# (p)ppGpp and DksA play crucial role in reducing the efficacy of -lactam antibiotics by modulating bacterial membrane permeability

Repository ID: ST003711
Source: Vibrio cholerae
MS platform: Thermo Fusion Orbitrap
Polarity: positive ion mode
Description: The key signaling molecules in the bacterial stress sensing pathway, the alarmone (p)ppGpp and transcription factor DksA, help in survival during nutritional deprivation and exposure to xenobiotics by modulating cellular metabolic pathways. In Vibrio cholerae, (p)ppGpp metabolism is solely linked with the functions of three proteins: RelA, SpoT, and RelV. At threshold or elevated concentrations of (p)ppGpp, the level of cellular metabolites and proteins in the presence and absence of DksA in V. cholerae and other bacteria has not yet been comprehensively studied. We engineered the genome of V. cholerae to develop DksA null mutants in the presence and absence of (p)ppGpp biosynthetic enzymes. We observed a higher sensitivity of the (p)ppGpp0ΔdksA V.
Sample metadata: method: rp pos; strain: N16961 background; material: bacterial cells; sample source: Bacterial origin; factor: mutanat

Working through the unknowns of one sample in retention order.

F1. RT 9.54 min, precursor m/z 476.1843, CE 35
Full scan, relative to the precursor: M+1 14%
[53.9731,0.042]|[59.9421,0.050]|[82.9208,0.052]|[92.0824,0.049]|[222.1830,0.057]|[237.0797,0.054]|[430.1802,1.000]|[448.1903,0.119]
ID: Mass differences fit CO to 448.1903, CH2O2 to 430.1802. No formula scored well. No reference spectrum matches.

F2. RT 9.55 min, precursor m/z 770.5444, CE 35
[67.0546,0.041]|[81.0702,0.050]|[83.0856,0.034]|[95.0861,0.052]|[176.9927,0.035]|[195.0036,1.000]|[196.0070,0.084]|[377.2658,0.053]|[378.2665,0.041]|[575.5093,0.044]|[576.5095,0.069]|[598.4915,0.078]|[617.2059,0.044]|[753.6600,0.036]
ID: Fragments with one fitting formula: 95.0861 C7H11+, 81.0702 C6H9+. No formula scored well. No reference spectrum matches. The spectrum may be mixed.

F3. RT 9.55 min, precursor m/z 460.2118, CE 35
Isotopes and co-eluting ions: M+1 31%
[58.0874,0.089]|[75.8761,0.086]|[152.0284,0.080]|[277.7375,0.085]|[318.6825,0.091]|[367.0696,0.096]|[414.2081,1.000] C27H28NO3+ (CH2O2 lost)|[432.2177,0.297] C27H30NO4+ (CO lost)|[460.2143,0.190] C28H30NO5+ precursor
ID: Best ion formula, uncertain: C28H30NO5+.
